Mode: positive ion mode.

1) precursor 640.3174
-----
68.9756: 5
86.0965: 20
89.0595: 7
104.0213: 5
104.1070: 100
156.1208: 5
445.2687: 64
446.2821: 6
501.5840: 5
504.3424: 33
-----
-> Low-mass fragments fit 104.1070 C5H14NO+, 89.0595 C4H9O2+, 86.0965 C5H12N+. Commonly read as 104.1070 (choline), 86.0965 (leucine or isoleucine immonium), though other structures fit. No confident formula. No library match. Elutes at 387 s.

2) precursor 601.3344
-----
57.0703: 13 [C4H9+]
71.0858: 9 [C5H11+]
81.0700: 7 [C6H9+]
85.1012: 10 [C6H13+]
89.0596: 8 [C4H9O2+]
95.0855: 7 [C7H11+]
97.1011: 4
98.9841: 11 [H4O4P+]
109.1012: 3
123.1167: 3
155.0103: 32 [C3H8O5P+]
317.0623: 4
341.3052: 100 [C21H41O3+]
342.3087: 15
-----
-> Probably LPI 18:0, C27H53O12P, as [M+H]+. (p = 0.73). Elutes at 402 s.

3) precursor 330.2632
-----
57.0703: 5 [C4H9+]
69.0703: 5 [C5H9+]
71.0858: 5 [C5H11+]
76.0395: 100 [C2H6NO2+]
81.0699: 6 [C6H9+]
83.0853: 5 [C6H11+]
90.9767: 52
95.0855: 5 [C7H11+]
97.0644: 5 [C6H9O+]
121.1011: 7 [C9H13+]
135.1173: 5 [C10H15+ (loss of C8H21NO4)]
219.2108: 6 [C16H27+ (loss of C2H9NO4)]
220.9337: 20
312.2526: 16 [C18H34NO3+ (loss of H2O)]
-----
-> [M+H]+ of C18H35NO4; a weak lead is 3-hydroxyhexadecanoyl glycine, CCCCCCCCCCCCCC(O)CC(=O)NCC(=O)O or something close to it. Class: Carboxylic acids and derivatives. (p = 0.69). Elutes at 381 s.
Ranked candidates for C18H35NO4 [M+H]+: 3-hydroxyhexadecanoyl glycine, CCCCCCCCCCCCCC(O)CC(=O)NCC(=O)O, p=69%; not listed, p=31%

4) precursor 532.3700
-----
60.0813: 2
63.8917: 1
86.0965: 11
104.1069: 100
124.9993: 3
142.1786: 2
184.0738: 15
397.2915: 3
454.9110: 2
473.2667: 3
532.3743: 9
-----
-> Low-mass fragments fit 104.1069 C5H14NO+, 86.0965 C5H12N+. Commonly read as 104.1069 (choline), though other structures fit. No confident formula. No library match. Elutes at 385 s.

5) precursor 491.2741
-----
81.0699: 7 [C6H9+]
84.0811: 6
176.9925: 78 [C3H7NaO5P+]
195.0030: 32 [C3H9NaO6P+]
251.0289: 61 [C6H13NaO7P+]
285.7057: 7
318.3157: 26
319.3184: 11
336.3270: 37
337.3303: 22
399.2268: 20 [C19H37NaO5P+ (loss of C3H8O3)]
423.1889: 7
472.3199: 7
491.2734: 100 [precursor]
-----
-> Probably LPG O-16:1, C22H45O8P, as [M+Na]+. Another ion of the same compound would help confirm this. (p = 0.87). Elutes at 399 s.

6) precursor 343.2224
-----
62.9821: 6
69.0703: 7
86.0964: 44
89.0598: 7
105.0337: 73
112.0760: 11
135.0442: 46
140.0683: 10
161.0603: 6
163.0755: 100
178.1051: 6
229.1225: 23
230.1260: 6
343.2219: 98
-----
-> Low-mass fragments fit 112.0760 C6H10NO+, 89.0598 C4H9O2+, 86.0964 C5H12N+, 69.0703 C5H9+. Commonly read as 86.0964 (leucine or isoleucine immonium), though other structures fit. No confident formula. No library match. Elutes at 384 s.

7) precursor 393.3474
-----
72.0810: 20 [C4H10N+]
83.0851: 2
90.9767: 2
113.1077: 3
114.0913: 83 [C6H12NO+]
115.0945: 3
131.1179: 100 [C6H15N2O+]
258.1132: 2
292.0557: 2
305.1811: 2
311.8171: 3
311.8508: 2
334.3094: 9 [C22H40NO+ (loss of C2H5NO)]
393.3473: 24 [precursor]
-----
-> Likely formula C24H44N2O2 ([M+H]+, ion C24H45N2O2+). (p = 0.89). Elutes at 416 s.

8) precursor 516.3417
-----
86.0966: 22 [C5H12N+]
87.0443: 3
103.0394: 3
104.1069: 100 [C5H14NO+]
121.0652: 2
131.0709: 2
146.9816: 3
209.9430: 2
223.9159: 2
433.2263: 2
440.5157: 2
457.2693: 51 [C22H43NaO6P+ (loss of C3H9N)]
458.2726: 7
516.3436: 12 [precursor]
-----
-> Likely formula C25H52NO6P ([M+Na]+, ion C25H52NNaO6P+). (p = 0.97). Elutes at 401 s.

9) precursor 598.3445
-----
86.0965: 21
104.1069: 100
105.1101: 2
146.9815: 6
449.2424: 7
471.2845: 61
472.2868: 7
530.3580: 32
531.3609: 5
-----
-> Low-mass fragments fit 104.1069 C5H14NO+, 86.0965 C5H12N+. Commonly read as 104.1069 (choline), 86.0965 (leucine or isoleucine immonium), though other structures fit. No confident formula. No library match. Elutes at 395 s.

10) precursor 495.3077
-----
67.0548: 3
69.0703: 3
81.0700: 8 [C6H9+]
83.0858: 3
86.0965: 6
95.0855: 6 [C7H11+]
97.1012: 3
98.9842: 51 [H4O4P+]
104.1070: 44
109.1009: 6 [C8H13+]
155.0105: 100 [C3H8O5P+]
173.0209: 24 [C3H10O6P+]
184.0736: 11 [C9H12O4+•]
229.0473: 14 [C6H14O7P+]
-----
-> Likely formula C24H47O8P ([M+H]+, ion C24H48O8P+). Class: Glycerophospholipids. (p = 0.97). Elutes at 406 s.

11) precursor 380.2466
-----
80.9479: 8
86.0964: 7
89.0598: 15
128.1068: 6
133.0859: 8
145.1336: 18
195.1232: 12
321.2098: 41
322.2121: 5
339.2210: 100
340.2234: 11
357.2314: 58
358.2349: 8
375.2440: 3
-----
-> Low-mass fragments fit 145.1336 C7H17N2O+, 133.0859 C6H13O3+, 128.1068 C7H14NO+, 89.0598 C4H9O2+, 86.0964 C5H12N+. No confident formula. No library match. Elutes at 411 s.

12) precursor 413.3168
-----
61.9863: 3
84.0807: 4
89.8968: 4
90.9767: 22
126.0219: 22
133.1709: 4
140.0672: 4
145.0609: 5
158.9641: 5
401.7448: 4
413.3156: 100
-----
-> Low-mass fragments fit 145.0609 C5H9N2O3+, 84.0807 C5H10N+. Commonly read as 84.0807 (lysine or pipecolate immonium), though other structures fit. No confident formula. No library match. Elutes at 373 s.

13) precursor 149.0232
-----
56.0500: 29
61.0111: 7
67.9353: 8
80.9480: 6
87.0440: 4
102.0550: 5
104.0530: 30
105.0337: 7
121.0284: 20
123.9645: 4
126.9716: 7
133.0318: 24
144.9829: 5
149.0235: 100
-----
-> Best ion formula, uncertain: C8H5O3+. A better scan would help confirm this. Elutes at 396 s.

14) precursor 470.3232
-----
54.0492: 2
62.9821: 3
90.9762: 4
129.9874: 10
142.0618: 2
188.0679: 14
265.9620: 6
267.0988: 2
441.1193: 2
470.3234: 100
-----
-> Ion formula C27H45NNaO4+; adduct and structure open. A better scan would help confirm this. Elutes at 417 s.

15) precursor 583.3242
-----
57.0704: 13 [C4H9+]
71.0857: 9 [C5H11+]
83.0856: 6 [C6H11+]
85.1011: 9 [C6H13+]
90.9763: 8
95.0852: 8 [C7H11+]
97.1012: 7 [C7H13+]
98.9840: 44 [H4O4P+]
109.1017: 7 [C8H13+]
140.0689: 7
150.8524: 7
155.0102: 100 [C3H8O5P+]
156.1188: 7
341.3057: 64 [C21H41O3+]
-----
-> Probably LPI 18:0, C27H53O12P, as [M+H-H2O]+. (p = 0.81). Elutes at 402 s.

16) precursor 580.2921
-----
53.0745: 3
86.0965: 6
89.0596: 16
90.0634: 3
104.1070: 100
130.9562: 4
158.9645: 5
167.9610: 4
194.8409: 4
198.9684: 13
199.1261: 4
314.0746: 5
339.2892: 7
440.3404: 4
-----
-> Low-mass fragments fit 104.1070 C5H14NO+, 89.0596 C4H9O2+, 86.0965 C5H12N+. Commonly read as 104.1070 (choline), 89.0596 (polyethylene glycol unit), though other structures fit. No confident formula. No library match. Elutes at 376 s.

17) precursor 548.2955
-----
57.0704: 9 [C4H9+]
71.0861: 14 [C5H11+]
90.9767: 6
95.0855: 9 [C7H11+]
106.9426: 6
120.9662: 40
140.0681: 10 [C5H11NNaO2+]
195.0033: 8 [C3H9NaO6P+]
207.9980: 53 [C3H8NNaO6P+]
341.3059: 59 [C21H41O3+]
407.7080: 8
443.2544: 53
461.2648: 100
548.2941: 41 [precursor]
-----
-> Tentatively the lipid LPS 18:0 (C24H48NO9P, [M+Na]+). (p = 0.61). Elutes at 403 s.

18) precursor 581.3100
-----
83.0856: 7 [C6H11+]
89.0599: 11 [C4H9O2+]
93.0698: 7 [C7H9+]
95.0855: 12 [C7H11+]
98.9842: 30 [H4O4P+]
109.1013: 8 [C8H13+]
121.1012: 8 [C9H13+]
133.0861: 7 [C6H13O3+]
155.0104: 100 [C3H8O5P+]
265.2519: 9 [C18H33O+]
339.2888: 53 [C21H39O3+]
340.0669: 7
448.8821: 7
521.3873: 7
-----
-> Tentatively the lipid LPI 18:1 (C27H51O12P, [M+H-H2O]+). (p = 0.53). Elutes at 370 s.

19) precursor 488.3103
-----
80.9478: 7
90.9766: 19
120.9660: 5
145.9976: 4 [C2H6NNaO3P+]
158.9641: 6
176.9924: 44 [C3H7NaO5P+]
195.0025: 6 [C3H9NaO6P+]
216.9222: 13
226.9511: 6
387.2202: 3
427.2595: 6 [C21H41NaO5P+ (loss of C2H7NO)]
445.2685: 100 [C21H43NaO6P+ (loss of C2H5N)]
446.2715: 3
488.3085: 16 [precursor]
-----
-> Probably LPE O-18:1, C23H48NO6P, as [M+Na]+. (p = 0.70). Elutes at 418 s.

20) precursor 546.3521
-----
71.0858: 1
86.0965: 13 [C5H12N+]
104.1070: 100 [C5H14NO+]
105.1101: 1
146.9819: 12 [C2H5NaO4P+]
341.3053: 5 [C21H41O3+]
487.2795: 29 [C23H45NaO7P+ (loss of C3H9N)]
488.2810: 4
546.3516: 9 [precursor]
-----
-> Likely formula C26H54NO7P ([M+Na]+, ion C26H54NNaO7P+). Class: Glycerophospholipids. (p = 0.98). Elutes at 414 s.

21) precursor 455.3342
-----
90.9767: 5
115.0368: 35 [C3H8NaO3+]
148.1806: 2
234.0891: 2
247.7754: 3
356.9803: 2
455.3344: 100 [precursor]
-----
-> Best ion formula, uncertain: C24H48NaO6+. (p = 0.72). Elutes at 415 s.

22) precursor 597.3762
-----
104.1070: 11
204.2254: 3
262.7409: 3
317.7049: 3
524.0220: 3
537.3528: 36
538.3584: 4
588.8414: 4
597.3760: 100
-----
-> Best ion formula, uncertain: C34H54NaO7+. Elutes at 386 s.

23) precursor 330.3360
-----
57.0703: 1 [C4H9+]
70.0654: 5
72.0811: 11
88.0759: 6
90.9766: 9
95.0854: 1 [C7H11+]
98.0601: 3
102.0911: 1
106.0864: 7
135.0441: 17
158.9641: 1
220.9349: 3
312.3257: 4 [C20H42NO+ (loss of H2O)]
330.3365: 100 [precursor]
-----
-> Ion formula C20H44NO2+; adduct and structure open. (p = 0.98). Elutes at 370 s.

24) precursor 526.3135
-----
57.0704: 14 [C4H9+]
60.0448: 7 [C2H6NO+]
71.0858: 10 [C5H11+]
85.1013: 6 [C6H13+]
88.0393: 58 [C3H6NO2+]
95.0855: 8 [C7H11+]
98.9838: 9 [H4O4P+]
106.0499: 30 [C3H8NO3+]
109.1013: 5 [C8H13+]
155.0104: 35 [C3H8O5P+]
341.3053: 100 [C21H41O3+ (loss of C3H8NO6P)]
342.3093: 12
354.3015: 8 [C21H40NO3+ (loss of C3H9O6P)]
421.2720: 13 [C21H42O6P+ (loss of C3H7NO3)]
-----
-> Tentatively the lipid LPS 18:0 (C24H48NO9P, [M+H]+). (p = 0.69). Elutes at 403 s.

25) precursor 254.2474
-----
57.0704: 44 [C4H9+ (loss of C12H23NO)]
69.0703: 64 [C5H9+ (loss of C11H23NO)]
81.0698: 31 [C6H9+ (loss of C10H23NO)]
83.0856: 83 [C6H11+ (loss of C10H21NO)]
95.0856: 43 [C7H11+ (loss of C9H21NO)]
97.1011: 58 [C7H13+ (loss of C9H19NO)]
100.0757: 36 [C5H10NO+ (loss of C11H22)]
109.1011: 27 [C8H13+ (loss of C8H19NO)]
121.1015: 44 [C9H13+ (loss of C7H19NO)]
135.1166: 32 [C10H15+ (loss of C6H17NO)]
149.1326: 24
219.2108: 53 [C16H27+ (loss of H2O + NH3)]
237.2204: 36 [C16H29O+ (loss of NH3)]
254.2473: 100 [precursor]
-----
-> Likely formula C16H31NO ([M+H]+, ion C16H32NO+). Class: Fatty Acyls. (p = 0.75). Elutes at 417 s.

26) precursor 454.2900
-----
57.0703: 10 [C4H9+]
62.0604: 21 [C2H8NO+]
69.0702: 3
71.0857: 8 [C5H11+]
83.0857: 3
85.1013: 3
95.0853: 3
98.9841: 12 [H4O4P+]
155.0104: 28 [C3H8O5P+]
282.2781: 11 [C18H36NO+ (loss of C3H9O6P)]
313.2730: 100 [C19H37O3+ (loss of C2H8NO4P)]
314.2752: 13
317.2048: 3
393.2370: 4
-----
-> Tentatively the lipid LPE 16:0 (C21H44NO7P, [M+H]+). (p = 0.64). Elutes at 369 s.

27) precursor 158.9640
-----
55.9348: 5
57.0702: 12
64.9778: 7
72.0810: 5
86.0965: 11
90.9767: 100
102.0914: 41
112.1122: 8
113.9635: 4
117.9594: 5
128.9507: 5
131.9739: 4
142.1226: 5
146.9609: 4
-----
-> No confident formula. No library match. Elutes at 392 s.

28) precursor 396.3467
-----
62.9821: 5
63.9269: 2
70.9683: 2
80.9260: 2
83.0857: 2
86.0965: 100 [C5H12N+]
90.9764: 3
129.9874: 13
132.1018: 79 [C6H14NO2+]
217.2002: 2
-----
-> Likely formula C24H45NO3 ([M+H]+, ion C24H46NO3+). (p = 0.96). Elutes at 417 s.

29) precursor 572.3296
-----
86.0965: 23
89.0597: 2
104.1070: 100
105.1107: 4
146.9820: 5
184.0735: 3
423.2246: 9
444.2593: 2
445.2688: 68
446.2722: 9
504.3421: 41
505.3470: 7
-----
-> Low-mass fragments fit 104.1070 C5H14NO+, 86.0965 C5H12N+. Commonly read as 104.1070 (choline), though other structures fit. No confident formula. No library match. Elutes at 386 s.

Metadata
Species: Homo sapiens
Instrument: Q Exactive
Preparation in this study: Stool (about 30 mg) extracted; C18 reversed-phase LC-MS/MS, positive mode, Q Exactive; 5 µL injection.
Study design: Human stool samples from people with inflammatory bowel disease were analysed by untargeted LC-MS/MS in positive mode. The set includes solvent blanks, washes, standard mixes and a QC.
Clinical group: inflammatory bowel disease
Method: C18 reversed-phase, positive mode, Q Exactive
Material: feces
Dataset: SEED - Hyperbaric
